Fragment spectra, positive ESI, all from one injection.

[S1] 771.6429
630.555 57
588.506 67
566.524 32
185.077 50
184.074 999 C5H15NO4P+
146.982 201
95.086 30
91.953 129
86.097 71 C5H12N+
Annotation?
Probably SM 39:2;O2, C44H87N2O6P, as [M+H]+. This scan alone may not settle the call. The spectrum may be mixed. RT = 698 s Collision energy 27.5.

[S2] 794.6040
184.074 999 C5H15NO4P+
91.950 25
86.097 35
Identity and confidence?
Ion C46H85NO7P+, likely [M+H]+ of C46H84NO7P; structure open. RT = 662 s Collision energy 27.5.

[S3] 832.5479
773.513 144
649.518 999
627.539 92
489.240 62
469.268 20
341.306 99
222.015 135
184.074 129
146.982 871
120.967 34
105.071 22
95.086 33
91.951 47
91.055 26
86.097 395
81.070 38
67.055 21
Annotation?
Ion formula probably C47H79NO9P+. This ion alone may not settle the call. The spectrum may be mixed. RT = 698 s Collision energy 27.5.

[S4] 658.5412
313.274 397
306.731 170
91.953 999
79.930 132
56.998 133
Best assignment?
Ion formula probably C41H72NO5+. Some main peaks are unassigned, so the spectrum may be mixed. RT = 700 s Collision energy 27.5.

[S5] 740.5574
740.555 70 C40H80NNaO7P+ (precursor)
681.484 391 C37H71NaO7P+ (C3H9N lost)
557.491 80
535.511 94
279.270 253 C19H35O+
184.074 118
146.982 999 C2H5NaO4P+
135.117 60 C10H15+
123.117 77 C9H15+
121.101 72 C9H13+
109.101 68 C8H13+
97.102 81 C7H13+
97.065 92 C6H9O+
95.086 109 C7H11+
91.952 140
86.097 397 C5H12N+
85.101 102 C6H13+
83.086 81 C6H11+
81.070 110 C6H9+
71.086 111 C5H11+
69.034 104 C4H5O+
57.070 94 C4H9+
What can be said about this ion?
Ion C40H80NNaO7P+, likely [M+Na]+ of C40H80NO7P; structure open. RT = 700 s Collision energy 27.5.

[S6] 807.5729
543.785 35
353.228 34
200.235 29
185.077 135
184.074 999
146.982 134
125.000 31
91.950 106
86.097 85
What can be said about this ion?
Probably PC 38:6, C46H80NO8P, as [M+H]+. What was isolated is the M+1 isotope of that ion. RT = 695 s Collision energy 27.5.

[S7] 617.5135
617.515 999 C39H69O5+ (precursor)
599.505 347 C39H67O4+ (H2O lost)
525.466 235 C36H61O2+ (C3H8O3 lost)
339.291 217 C21H39O3+
261.223 276 C18H29O+
243.212 133 C18H27+
187.149 128 C14H19+
163.149 133 C12H19+
135.117 218 C10H15+
123.117 167 C9H15+
121.102 208 C9H13+
119.086 131 C9H11+
109.102 310 C8H13+
107.086 166 C8H11+
97.101 204 C7H13+
95.086 470 C7H11+
93.070 145 C7H9+
91.951 160
83.086 250 C6H11+
81.070 511 C6H9+
69.070 204 C5H9+
67.055 262 C5H7+
What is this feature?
Ion formula probably C39H69O5+. RT = 671 s Collision energy 27.5.

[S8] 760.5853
184.074 999 C5H15NO4P+
86.097 35
Annotation?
Ion C42H83NO8P+, likely [M+H]+ of C42H82NO8P; structure open. RT = 664 s Collision energy 27.5.

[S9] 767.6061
724.495 58
708.525 188
626.522 480
625.514 75
604.543 320
586.446 45
584.540 523
457.309 48
319.012 40
219.981 40
184.075 50
164.009 999 C2H8NNaO4P+
146.982 380 C2H5NaO4P+
120.967 622
95.086 49 C7H11+
91.954 102
91.948 78
86.097 190 C5H12N+
85.058 32
82.902 39
79.054 50 C6H7+
57.070 54 C4H9+
What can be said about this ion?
Probably PE-Cer 40:1;O2, C42H85N2O6P, as [M+Na]+. The spectrum may be mixed. RT = 701 s Collision energy 27.5.

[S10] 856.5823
812.285 129
797.513 214 C45H75NaO8P+ (C3H9N lost)
788.520 999 C43H76NNaO8P+ (C5H8 lost)
777.148 113
776.747 134
673.519 605
516.984 108
456.250 106
342.210 114
146.983 492 C2H5NaO4P+
102.056 108 C4H8NO2+
91.950 519
86.097 254 C5H12N+
80.897 109
71.043 90
63.965 107
Annotation?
Probably PC 40:6, C48H84NO8P, as [M+Na]+. RT = 698 s Collision energy 27.5.

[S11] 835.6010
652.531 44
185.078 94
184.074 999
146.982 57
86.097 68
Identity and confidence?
Probably PC 40:6, C48H84NO8P, as [M+H]+. What was isolated is the M+1 isotope of that ion. RT = 662 s Collision energy 27.5.

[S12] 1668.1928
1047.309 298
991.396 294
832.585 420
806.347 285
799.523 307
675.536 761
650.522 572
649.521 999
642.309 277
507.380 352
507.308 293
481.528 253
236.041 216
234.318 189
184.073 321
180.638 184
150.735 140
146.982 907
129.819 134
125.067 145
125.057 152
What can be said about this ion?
Ion formula C96H169N2O16P2+; adduct and structure open. This ion alone may not settle the call. Some main peaks are unassigned, so the spectrum may be mixed. RT = 665 s Collision energy 27.5.

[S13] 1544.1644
1094.740 60
558.019 57
541.755 52
527.511 51
403.625 46
283.520 40
184.074 999 C5H15NO4P+
170.929 35
144.845 37
Annotation?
Ion formula probably C86H165N2O16P2+. RT = 668 s Collision energy 27.5.

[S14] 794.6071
653.553 140
611.561 26
184.074 999 C5H15NO4P+
146.982 30
95.086 61 C7H11+
93.071 20
91.951 86
91.055 27
86.097 61 C5H12N+
85.101 25
83.086 22
81.070 33
72.081 51 C4H10N+
Identity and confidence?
Probably PC O-38:5, C46H84NO7P, as [M+H]+. The spectrum may be mixed. RT = 695 s Collision energy 27.5.

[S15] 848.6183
810.704 26
789.478 32
467.758 22
361.831 25
184.074 999 C5H15NO4P+
162.956 180
91.950 83
86.097 153 C5H12N+
Annotation?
Ion C49H87NO8P+, likely [M+H]+ of C49H86NO8P; structure open. Likely class: Glycerophospholipids. This scan alone may not settle the call. The spectrum may be mixed. RT = 657 s Collision energy 27.5.

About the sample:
Organism: Mus musculus
Acquired on: Thermo Q Exactive Orbitrap
Sample: treatment: dimethyl fumarate; material: blood plasma; medium: control diet; sample source: Plasma; diet: ctrl; chromatography: Reversed phase; Thermo Acclaim C30 (150 x 2.1mm,3um)
Data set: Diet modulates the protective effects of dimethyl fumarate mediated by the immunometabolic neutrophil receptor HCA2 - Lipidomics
